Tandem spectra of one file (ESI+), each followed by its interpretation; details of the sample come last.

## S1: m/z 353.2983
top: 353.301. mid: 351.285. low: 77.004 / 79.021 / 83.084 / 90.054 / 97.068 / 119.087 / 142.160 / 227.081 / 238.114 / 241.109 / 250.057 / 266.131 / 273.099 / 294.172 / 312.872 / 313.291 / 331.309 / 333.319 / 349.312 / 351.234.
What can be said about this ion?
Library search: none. No confident formula. Low-mass fragments fit 142.160 C9H20N+, 90.054 C3H8NO2+. Elutes at 7.6 min.

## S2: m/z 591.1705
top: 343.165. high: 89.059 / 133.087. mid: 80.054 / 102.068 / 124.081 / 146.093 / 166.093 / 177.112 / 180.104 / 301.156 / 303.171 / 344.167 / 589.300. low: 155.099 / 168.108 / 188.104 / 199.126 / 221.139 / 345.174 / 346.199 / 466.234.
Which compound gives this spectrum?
Tentative composition C26H32NaO14+. Estimated probability 0.55. Elutes at 4.3 min.
Peak assignments: m/z 89.059 C4H9O2+; m/z 133.087 C6H13O3+; m/z 177.112 C8H17O4+; m/z 221.139 C10H21O5+; m/z 301.156 C20H22NaO+; m/z 303.171 C20H24NaO+; m/z 343.165 C22H24NaO2+

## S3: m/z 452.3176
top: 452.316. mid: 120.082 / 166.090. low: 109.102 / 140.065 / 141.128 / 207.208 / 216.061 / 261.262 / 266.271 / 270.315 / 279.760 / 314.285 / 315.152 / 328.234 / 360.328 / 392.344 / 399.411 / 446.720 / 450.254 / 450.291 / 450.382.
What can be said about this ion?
Tentative composition C27H43NNaO3+. Another ion of the same compound would help confirm this. Elutes at 7.6 min.

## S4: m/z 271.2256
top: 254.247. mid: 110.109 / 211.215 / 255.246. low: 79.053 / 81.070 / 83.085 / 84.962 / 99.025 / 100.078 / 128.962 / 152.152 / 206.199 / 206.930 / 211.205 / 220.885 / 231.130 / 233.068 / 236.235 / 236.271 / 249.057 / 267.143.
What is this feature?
Tentative composition C16H31O3+. This scan alone may not settle the call. Much of the strong signal is not assigned to this ion. Elutes at 5.0 min.

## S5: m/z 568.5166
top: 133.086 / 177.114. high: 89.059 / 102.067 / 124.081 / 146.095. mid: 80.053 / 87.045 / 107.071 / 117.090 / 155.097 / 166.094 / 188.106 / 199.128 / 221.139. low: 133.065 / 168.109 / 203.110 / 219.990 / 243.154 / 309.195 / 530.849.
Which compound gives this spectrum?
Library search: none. No confident formula. Low-mass fragments fit 89.059 C4H9O2+, 87.045 C4H7O2+. Possible markers: 89.059 (polyethylene glycol unit). Elutes at 4.3 min.

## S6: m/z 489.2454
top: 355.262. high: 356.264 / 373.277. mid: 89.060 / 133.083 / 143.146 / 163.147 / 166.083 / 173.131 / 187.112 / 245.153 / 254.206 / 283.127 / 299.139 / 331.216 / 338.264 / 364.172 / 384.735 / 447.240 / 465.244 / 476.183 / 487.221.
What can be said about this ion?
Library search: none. No confident formula. Low-mass fragments fit 89.060 C4H9O2+. Possible markers: 89.060 (polyethylene glycol unit). Elutes at 4.0 min.

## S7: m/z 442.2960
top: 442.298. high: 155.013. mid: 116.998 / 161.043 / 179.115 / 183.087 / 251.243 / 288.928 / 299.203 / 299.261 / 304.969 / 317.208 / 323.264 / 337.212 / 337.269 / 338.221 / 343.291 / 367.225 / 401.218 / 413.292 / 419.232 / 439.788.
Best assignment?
Tentatively Tyr-C16:0, CCCCCCCCCCCCCCCC(=O)NC(Cc1ccc(O)cc1)C(=O)O or a related isomer (C25H41NO4, [M+Na]+). Another ion of the same compound would help confirm this. Estimated probability 0.59. Elutes at 6.7 min.
Peak assignments: m/z 299.203 C20H27O2+; m/z 299.261 C18H35O3+; m/z 317.208 C18H30NaO3+; m/z 337.212 C21H30NaO2+; m/z 337.269 C19H38NaO3+; m/z 367.225 C22H32NaO3+; m/z 442.298 C25H41NNaO4+ (precursor)

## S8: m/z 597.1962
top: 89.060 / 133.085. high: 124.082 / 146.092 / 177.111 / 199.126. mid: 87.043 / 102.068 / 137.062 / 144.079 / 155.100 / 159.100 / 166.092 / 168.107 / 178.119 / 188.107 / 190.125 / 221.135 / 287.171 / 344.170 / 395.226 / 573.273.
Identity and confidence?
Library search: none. No confident formula. Low-mass fragments fit 89.060 C4H9O2+, 87.043 C4H7O2+. Possible markers: 89.060 (polyethylene glycol unit). Elutes at 4.3 min.

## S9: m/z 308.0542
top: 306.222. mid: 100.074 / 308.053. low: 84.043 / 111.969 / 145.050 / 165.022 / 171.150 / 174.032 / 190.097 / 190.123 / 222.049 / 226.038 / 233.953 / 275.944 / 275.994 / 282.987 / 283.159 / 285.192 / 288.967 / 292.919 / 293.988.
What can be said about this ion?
Tentative composition C12H15NNaO5S+. Another ion of the same compound would help confirm this. Much of the strong signal is not assigned to this ion. Elutes at 1.9 min.

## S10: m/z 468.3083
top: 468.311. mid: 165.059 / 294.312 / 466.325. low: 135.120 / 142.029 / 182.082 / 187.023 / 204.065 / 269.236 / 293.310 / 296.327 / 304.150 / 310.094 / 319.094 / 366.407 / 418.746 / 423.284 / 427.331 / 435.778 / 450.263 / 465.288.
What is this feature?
Ion formula C27H43NNaO4+; adduct and structure open. Another ion of the same compound would help confirm this. Elutes at 6.9 min.

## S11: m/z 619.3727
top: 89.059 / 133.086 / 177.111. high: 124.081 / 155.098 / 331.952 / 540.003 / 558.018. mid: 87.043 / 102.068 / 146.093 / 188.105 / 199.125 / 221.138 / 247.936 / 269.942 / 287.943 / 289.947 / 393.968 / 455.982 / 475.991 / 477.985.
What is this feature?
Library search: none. No confident formula. Low-mass fragments fit 89.059 C4H9O2+, 87.043 C4H7O2+. Possible markers: 89.059 (polyethylene glycol unit). Elutes at 4.3 min.

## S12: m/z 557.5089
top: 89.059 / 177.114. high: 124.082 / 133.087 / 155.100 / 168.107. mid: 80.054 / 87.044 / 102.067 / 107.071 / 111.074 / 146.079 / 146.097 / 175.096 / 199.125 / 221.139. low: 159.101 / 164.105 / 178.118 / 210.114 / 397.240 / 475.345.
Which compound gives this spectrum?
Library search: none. No confident formula. Low-mass fragments fit 146.097 C10H12N+, 89.059 C4H9O2+, 87.044 C4H7O2+. Possible markers: 89.059 (polyethylene glycol unit). Elutes at 4.3 min.

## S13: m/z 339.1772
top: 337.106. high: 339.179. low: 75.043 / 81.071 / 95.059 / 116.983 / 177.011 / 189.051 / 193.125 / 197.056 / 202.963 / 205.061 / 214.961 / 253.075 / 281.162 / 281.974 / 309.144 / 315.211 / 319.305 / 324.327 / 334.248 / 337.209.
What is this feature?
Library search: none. No confident formula. Low-mass fragments fit 81.071 C6H9+, 75.043 C3H7O2+. Elutes at 6.0 min.

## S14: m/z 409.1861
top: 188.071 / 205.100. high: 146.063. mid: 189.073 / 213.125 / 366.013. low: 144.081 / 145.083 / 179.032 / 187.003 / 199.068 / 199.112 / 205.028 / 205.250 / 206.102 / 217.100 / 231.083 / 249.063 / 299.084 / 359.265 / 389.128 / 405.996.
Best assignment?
Tentative composition C22H25N4O4+. This scan alone may not settle the call. Estimated probability 0.88. Elutes at 0.9 min.
Peak assignments: m/z 144.081 C10H10N+; m/z 188.071 C11H10NO2+; m/z 199.112 C14H15O+; m/z 205.100 C16H13+; m/z 213.125 C10H17N2O3+; m/z 217.100 C17H13+; m/z 231.083 C17H11O+; m/z 249.063 C10H9N4O4+; m/z 299.084 C19H11N2O2+

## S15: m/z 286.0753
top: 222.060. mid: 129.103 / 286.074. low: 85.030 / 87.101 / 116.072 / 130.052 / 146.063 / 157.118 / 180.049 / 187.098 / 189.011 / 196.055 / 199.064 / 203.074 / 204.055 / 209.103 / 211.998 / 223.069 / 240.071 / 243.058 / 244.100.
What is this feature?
Ion C12H16NO5S+, likely [M+H]+ of C12H15NO5S; structure open. Estimated probability 0.78. Elutes at 1.9 min.
Peak assignments: m/z 116.072 C5H10NO2+; m/z 146.063 C6H12NOS+; m/z 180.049 C9H10NOS+; m/z 187.098 C9H15O4+; m/z 203.074 C9H15O3S+; m/z 222.060 C11H12NO2S+; m/z 240.071 C11H14NO3S+; m/z 286.074 C12H16NO5S+ (precursor)

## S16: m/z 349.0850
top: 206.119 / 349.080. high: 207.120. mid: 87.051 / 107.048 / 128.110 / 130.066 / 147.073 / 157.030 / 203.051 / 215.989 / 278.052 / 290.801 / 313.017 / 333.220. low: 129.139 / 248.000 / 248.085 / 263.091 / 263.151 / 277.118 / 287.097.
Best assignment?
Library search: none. No confident formula. Low-mass fragments fit 130.066 C9H8N+, 129.139 C7H17N2+. Elutes at 2.1 min.

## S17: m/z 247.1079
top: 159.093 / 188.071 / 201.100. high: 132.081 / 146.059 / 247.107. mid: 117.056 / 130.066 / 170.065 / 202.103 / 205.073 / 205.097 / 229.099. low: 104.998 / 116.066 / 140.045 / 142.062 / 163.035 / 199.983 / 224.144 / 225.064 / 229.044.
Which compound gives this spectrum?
[M+H]+ of C13H14N2O3, probably N-Acetyltryptophan, CC(=O)NC(Cc1c[nH]c2ccccc12)C(=O)O. Estimated probability 0.84. Elutes at 2.7 min.
Peak assignments: m/z 117.056 C5H9O3+; m/z 130.066 C9H8N+ indolylmethyl (quinolinium); m/z 132.081 C9H10N+; m/z 159.093 C10H11N2+ tryptophan immonium; m/z 188.071 C11H10NO2+; m/z 205.097 C11H13N2O2+; m/z 229.099 C13H13N2O2+; m/z 247.107 C13H15N2O3+ (precursor)
Possible structures for C13H14N2O3 [M+H]+ (probability): N-Acetyltryptophan, CC(=O)NC(Cc1c[nH]c2ccccc12)C(=O)O: 0.84; none of these: 0.16

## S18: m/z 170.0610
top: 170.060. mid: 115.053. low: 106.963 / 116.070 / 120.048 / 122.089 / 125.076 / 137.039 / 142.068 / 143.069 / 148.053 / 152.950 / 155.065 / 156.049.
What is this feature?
Tentative composition C11H8NO+. Elutes at 0.9 min.

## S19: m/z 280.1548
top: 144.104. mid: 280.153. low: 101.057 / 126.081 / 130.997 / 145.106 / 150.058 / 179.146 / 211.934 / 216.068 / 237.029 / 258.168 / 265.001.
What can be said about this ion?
Tentative composition C15H22NO4+. This scan alone may not settle the call. Estimated probability 0.75. Elutes at 2.0 min.
Peak assignments: m/z 144.104 C7H14NO2+; m/z 280.153 C15H22NO4+ (precursor)
Possible structures for C15H22NO4 [M]+ (probability): Feruloylcholine, COc1cc(C=CC(=O)OCC[N+](C)(C)C)ccc1O: 0.23; COc1ccc(C=CC(=O)OCC[N+](C)(C)C)cc1O: 0.18; none of these: 0.59

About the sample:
Species: Homo sapiens
Acquired on: impact
Preparation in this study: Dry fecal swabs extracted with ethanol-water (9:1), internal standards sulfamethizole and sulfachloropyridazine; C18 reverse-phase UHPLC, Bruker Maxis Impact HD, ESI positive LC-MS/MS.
Clinical group: healthy
Material: feces
Time: day 6
Extract: ethanol-water (9:1)
Method: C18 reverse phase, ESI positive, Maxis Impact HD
Title: Malawi Legume Study
